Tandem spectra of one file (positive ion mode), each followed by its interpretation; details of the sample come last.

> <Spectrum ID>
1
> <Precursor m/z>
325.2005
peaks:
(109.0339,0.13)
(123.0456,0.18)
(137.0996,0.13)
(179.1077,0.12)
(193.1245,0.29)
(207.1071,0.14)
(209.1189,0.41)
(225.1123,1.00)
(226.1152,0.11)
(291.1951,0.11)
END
Best ion formula, uncertain: C18H29O5+. Confidence 0.77. Observed at 289 s.
Fragment ions: 123.0456 C7H7O2+; 179.1077 C11H15O2+; 193.1245 C12H17O2+; 209.1189 C12H17O3+; 225.1123 C12H17O4+

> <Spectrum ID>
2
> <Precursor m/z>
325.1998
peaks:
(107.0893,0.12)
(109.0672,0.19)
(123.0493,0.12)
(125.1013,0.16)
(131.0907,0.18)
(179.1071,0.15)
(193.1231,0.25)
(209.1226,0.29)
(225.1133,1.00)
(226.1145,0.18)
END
Best ion formula, uncertain: C18H29O5+. Confidence 0.82. Observed at 290 s.
Fragment ions: 179.1071 C11H15O2+; 193.1231 C12H17O2+; 225.1133 C12H17O4+

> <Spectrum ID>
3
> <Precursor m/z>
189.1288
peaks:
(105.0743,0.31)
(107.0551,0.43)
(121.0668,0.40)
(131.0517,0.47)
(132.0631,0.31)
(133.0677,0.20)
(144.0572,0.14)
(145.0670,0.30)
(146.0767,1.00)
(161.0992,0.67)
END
Mass differences fit C2H4 to 161.0992, C4H8 to 133.0677, C5H8 to 121.0668. Observed at 295 s.

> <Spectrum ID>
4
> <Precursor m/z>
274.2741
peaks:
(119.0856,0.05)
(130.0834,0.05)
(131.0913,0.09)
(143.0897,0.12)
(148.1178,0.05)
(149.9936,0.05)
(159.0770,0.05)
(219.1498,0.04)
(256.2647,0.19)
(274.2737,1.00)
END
Best ion formula, uncertain: C16H36NO2+. Observed at 297 s.

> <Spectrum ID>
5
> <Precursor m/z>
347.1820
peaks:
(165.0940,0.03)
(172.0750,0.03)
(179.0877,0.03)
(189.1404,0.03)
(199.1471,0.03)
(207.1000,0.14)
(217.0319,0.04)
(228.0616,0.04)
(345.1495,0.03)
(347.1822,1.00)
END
The ion is C18H28NaO5+. This ion alone may not settle the call. Observed at 299 s.

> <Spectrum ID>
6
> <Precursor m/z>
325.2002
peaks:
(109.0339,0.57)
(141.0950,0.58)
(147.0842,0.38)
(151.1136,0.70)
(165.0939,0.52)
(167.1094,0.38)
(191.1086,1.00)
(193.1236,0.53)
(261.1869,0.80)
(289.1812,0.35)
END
Best ion formula, uncertain: C18H29O5+. This scan alone may not settle the call. Some main peaks are unassigned, so the spectrum may be mixed. Observed at 300 s.

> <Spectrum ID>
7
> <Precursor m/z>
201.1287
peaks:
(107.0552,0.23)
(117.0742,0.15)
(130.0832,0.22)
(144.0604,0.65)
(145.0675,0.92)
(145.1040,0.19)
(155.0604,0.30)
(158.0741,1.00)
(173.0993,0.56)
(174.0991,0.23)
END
Best ion formula, uncertain: C14H17O+. The call may need more than this one scan. Some main peaks are unassigned, so the spectrum may be mixed. Observed at 305 s.

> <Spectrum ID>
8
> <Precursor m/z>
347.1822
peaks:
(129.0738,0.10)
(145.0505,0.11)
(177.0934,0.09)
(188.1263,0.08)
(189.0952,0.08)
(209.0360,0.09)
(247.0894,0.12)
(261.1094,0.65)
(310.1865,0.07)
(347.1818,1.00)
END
Best ion formula, uncertain: C18H28NaO5+. Confidence 0.56. Observed at 318 s.
Fragment ions: 145.0505 C6H9O4+; 261.1094 C13H18NaO4+ (C5H10O lost); 347.1818 C18H28NaO5+ precursor

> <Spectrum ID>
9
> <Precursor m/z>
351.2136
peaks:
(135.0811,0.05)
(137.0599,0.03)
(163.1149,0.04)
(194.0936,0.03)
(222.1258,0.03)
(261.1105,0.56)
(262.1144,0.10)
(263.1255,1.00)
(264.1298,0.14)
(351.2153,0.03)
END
A weak lead: FA 18:2;O3, C18H32O5, [M+Na]+. This scan alone may not settle the call. Confidence 0.66. Observed at 321 s.
Fragment ions: 135.0811 C9H11O+; 263.1255 C13H20NaO4+ (C5H12O lost); 351.2153 C18H32NaO5+ precursor

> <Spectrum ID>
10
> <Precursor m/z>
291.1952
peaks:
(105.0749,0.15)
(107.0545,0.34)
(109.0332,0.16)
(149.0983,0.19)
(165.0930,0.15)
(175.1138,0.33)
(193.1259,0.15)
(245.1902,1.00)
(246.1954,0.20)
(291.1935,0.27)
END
Best ion formula, uncertain: C18H27O3+. This ion alone may not settle the call. Confidence 0.85. Observed at 327 s.
Fragment ions: 165.0930 C10H13O2+; 175.1138 C12H15O+; 245.1902 C17H25O+ (CH2O2 lost)

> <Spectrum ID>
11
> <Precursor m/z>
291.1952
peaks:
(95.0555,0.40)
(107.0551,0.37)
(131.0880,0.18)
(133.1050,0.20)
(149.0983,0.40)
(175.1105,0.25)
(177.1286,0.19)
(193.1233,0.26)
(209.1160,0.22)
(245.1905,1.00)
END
Best ion formula, uncertain: C18H27O3+. This scan alone may not settle the call. Some main peaks are unassigned, so the spectrum may be mixed. Observed at 328 s.

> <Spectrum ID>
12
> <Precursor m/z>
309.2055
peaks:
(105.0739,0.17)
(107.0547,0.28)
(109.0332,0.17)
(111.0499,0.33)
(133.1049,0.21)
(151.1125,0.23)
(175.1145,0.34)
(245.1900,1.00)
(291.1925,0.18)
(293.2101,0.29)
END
The ion is C18H29O4+. This scan alone may not settle the call. Some main peaks are unassigned, so the spectrum may be mixed. Observed at 338 s.

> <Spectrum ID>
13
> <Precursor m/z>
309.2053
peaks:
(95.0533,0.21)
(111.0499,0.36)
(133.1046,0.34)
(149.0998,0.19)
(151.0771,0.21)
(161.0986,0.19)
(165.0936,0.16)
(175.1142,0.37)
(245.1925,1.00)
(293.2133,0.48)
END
The ion is C18H29O4+. This scan alone may not settle the call. Some main peaks are unassigned, so the spectrum may be mixed. Observed at 339 s.

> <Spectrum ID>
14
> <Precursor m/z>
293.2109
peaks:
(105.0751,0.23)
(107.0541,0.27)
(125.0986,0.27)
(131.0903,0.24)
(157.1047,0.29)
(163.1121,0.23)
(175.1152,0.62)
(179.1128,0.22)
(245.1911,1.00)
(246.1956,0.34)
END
The ion is C18H29O3+. Some main peaks are unassigned, so the spectrum may be mixed. Observed at 345 s.

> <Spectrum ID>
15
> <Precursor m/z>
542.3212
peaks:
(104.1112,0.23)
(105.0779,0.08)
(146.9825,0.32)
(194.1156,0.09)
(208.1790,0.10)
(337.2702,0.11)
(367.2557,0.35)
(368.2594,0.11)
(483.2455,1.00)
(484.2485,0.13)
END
The ion is C26H50NNaO7P+. This scan alone may not settle the call. Observed at 352 s.

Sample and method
Organism or sample type: Trachymyrmex septentrionalis fungus garden with Trichoderma
Instrument: impact
Material: fungus garden
Extract: dichloromethane-methanol 2:1
Data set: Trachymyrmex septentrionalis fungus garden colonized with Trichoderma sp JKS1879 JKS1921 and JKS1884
